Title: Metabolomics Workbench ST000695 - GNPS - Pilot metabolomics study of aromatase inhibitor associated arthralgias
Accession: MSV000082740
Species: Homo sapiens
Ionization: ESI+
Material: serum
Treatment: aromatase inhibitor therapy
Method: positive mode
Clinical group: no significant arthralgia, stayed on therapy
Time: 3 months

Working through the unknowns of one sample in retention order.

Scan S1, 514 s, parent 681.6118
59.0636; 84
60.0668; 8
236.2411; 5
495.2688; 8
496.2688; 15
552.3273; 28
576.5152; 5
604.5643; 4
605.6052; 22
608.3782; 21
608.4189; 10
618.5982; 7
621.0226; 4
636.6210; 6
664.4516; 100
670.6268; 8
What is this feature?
The ion is C41H81N2O5+. Another ion of the same compound would help confirm this.

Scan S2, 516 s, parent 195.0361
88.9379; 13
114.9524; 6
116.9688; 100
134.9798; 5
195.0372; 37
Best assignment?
Reads as inorganic or metal-containing ion.

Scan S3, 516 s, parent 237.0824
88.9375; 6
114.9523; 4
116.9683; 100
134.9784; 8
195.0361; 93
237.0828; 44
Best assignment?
Likely calcium adduct ion: CaC8H21O3S+.

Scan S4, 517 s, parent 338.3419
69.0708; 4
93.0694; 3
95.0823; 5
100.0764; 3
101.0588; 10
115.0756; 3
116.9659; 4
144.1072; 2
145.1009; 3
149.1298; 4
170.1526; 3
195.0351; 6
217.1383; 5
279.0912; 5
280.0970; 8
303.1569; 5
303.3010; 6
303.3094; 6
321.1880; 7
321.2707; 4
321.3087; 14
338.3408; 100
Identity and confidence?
Ion formula probably C22H44NO+. A better scan would help confirm this.

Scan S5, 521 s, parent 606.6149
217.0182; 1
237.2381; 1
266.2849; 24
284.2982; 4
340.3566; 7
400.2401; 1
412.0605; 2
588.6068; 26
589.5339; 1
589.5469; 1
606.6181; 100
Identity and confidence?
Neutral losses: H2O to 588.6068. Ranked ion formulas (unconfirmed): C40H80NO2+ (score 0.95, explains 45%). Assuming C40H80NO2+: main product ions: 588.6068 C40H78NO+, 340.3566 C22H46NO+, 266.2849 C18H36N+. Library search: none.

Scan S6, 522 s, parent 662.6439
264.2690; 10 = C18H34N+
278.2856; 26 = C19H36N+
296.2936; 5 = C19H38NO+
626.6226; 9 = C43H80NO+ loss of 2 H2O
644.6322; 100 = C43H82NO2+ loss of H2O
662.6409; 25 = C43H84NO3+ (precursor)
Best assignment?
Tentatively the lipid Cer 43:2;O2 (C43H83NO3, [M+H]+).

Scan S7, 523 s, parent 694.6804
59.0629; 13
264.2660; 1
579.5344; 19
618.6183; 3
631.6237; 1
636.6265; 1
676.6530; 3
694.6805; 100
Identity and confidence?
Reads as inorganic or metal-containing ion.

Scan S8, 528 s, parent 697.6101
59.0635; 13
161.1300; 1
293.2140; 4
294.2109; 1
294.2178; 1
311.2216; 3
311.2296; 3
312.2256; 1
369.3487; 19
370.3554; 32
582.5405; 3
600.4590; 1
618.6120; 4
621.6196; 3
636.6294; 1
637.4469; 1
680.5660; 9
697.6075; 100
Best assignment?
Reads as inorganic or metal-containing ion. A better scan would help confirm this.

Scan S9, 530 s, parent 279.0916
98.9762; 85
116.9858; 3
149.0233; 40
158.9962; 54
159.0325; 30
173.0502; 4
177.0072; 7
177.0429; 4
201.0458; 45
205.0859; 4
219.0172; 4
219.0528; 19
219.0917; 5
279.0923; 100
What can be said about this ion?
Reads as metal adduct ion.

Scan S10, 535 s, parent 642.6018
341.3034; 32 = C21H41O3+
607.5646; 100 = C39H75O4+ loss of H2O + NH3
642.6094; 19 = C39H80NO5+ (precursor)
Identity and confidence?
Ion formula probably C39H80NO5+.

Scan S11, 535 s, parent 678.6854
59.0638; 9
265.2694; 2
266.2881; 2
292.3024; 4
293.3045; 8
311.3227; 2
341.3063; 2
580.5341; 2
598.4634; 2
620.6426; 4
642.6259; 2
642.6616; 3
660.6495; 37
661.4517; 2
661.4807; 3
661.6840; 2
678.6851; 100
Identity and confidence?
Reads as inorganic or metal-containing ion. A better scan would help confirm this.

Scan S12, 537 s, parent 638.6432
266.2835; 6 = C18H36N+
284.2931; 6 = C18H38NO+
302.3030; 3
339.2878; 5 = C21H39O3+
354.3779; 2
509.1794; 5
602.6152; 6
603.5333; 12
620.6334; 52 = C41H82NO2+ loss of H2O
621.3086; 11
621.5739; 3
636.5684; 2
638.6404; 100 = C41H84NO3+ (precursor)
Which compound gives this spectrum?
Probably Cer 41:0;O2, C41H83NO3, as [M+H]+. A better scan would help confirm this.

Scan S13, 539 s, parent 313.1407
59.0608; 4
91.0565; 100
121.0389; 11
149.0234; 100 = C8H5O3+ loss of C11H16O
205.0863; 45 = C12H13O3+ loss of C7H8O
240.1698; 12
296.2021; 13
296.2319; 4
Best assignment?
The ion is C19H21O4+. A better scan would help confirm this.

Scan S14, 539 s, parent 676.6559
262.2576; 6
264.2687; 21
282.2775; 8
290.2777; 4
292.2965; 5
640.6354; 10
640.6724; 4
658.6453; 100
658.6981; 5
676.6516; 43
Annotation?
The ion is C44H86NO3+. A better scan would help confirm this.

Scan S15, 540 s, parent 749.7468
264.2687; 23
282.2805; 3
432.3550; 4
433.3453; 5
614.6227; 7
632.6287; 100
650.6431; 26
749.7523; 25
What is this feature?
Ranked ion formulas (unconfirmed): C48H97N2O3+ (score 0.17, explains 42%). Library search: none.

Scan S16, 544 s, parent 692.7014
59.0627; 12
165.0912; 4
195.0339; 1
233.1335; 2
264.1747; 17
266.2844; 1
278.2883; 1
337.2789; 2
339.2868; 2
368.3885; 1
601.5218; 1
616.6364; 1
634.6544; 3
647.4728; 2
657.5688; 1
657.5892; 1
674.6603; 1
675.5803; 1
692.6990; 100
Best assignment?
Ion formula probably C44H90N3O2+. Another ion of the same compound would help confirm this.

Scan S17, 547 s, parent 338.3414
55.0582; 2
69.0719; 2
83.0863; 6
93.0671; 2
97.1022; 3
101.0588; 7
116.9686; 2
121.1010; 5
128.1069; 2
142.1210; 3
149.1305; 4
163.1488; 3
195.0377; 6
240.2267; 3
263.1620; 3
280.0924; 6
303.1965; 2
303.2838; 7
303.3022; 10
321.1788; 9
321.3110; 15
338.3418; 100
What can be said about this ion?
The ion is C22H44NO+.

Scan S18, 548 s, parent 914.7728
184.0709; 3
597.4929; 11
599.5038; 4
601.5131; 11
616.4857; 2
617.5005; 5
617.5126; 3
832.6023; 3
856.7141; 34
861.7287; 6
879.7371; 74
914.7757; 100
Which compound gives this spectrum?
Ion formula probably C57H104NO7+. A better scan would help confirm this.

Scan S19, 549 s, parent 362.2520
67.0570; 6
76.0413; 6
95.0874; 8
107.0889; 5
109.1041; 7
121.1016; 5 = C9H13+
125.0995; 3
131.0876; 5
133.0995; 4
149.1348; 7
173.1335; 6 = C13H17+ loss of C5H19NO6
215.1772; 10
230.1386; 5 = C11H20NO4+ loss of C7H16O2
233.1928; 14
251.2020; 31 = C16H27O2+ loss of C2H9NO4
280.2254; 18
308.2262; 26
320.9463; 4
326.2327; 100 = C18H32NO4+ loss of 2 H2O
327.2437; 11
344.2420; 38 = C18H34NO5+ loss of H2O
362.2520; 43 = C18H36NO6+ (precursor)
What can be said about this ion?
C18H36NO6+; most likely C18H35NO6 as [M+H]+. No structure assigned. A better scan would help confirm this.
Candidates for C18H35NO6 [M+H]+, with the chance of each: 0.14 O=C(O)CNC(=O)CCCCCCCC(O)C(O)CCCCCCO (in silico); 0.86 not listed

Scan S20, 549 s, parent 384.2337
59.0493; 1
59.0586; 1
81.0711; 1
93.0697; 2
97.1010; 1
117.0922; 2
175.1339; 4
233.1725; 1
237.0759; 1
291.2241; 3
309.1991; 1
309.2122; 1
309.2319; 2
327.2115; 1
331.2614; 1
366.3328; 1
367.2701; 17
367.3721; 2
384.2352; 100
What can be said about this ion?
The ion is C18H35NNaO6+. Another ion of the same compound would help confirm this.

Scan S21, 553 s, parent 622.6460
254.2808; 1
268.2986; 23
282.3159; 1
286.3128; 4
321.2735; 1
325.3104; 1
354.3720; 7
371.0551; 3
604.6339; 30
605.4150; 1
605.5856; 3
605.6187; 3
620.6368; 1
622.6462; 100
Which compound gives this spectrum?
Ion formula probably C41H84NO2+. A better scan would help confirm this.

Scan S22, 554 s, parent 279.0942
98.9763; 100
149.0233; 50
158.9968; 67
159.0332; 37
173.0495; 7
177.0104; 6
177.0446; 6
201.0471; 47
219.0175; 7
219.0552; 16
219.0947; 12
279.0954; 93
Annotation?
The ion is C18H16OP+. Much of the strong signal is not assigned to this ion.
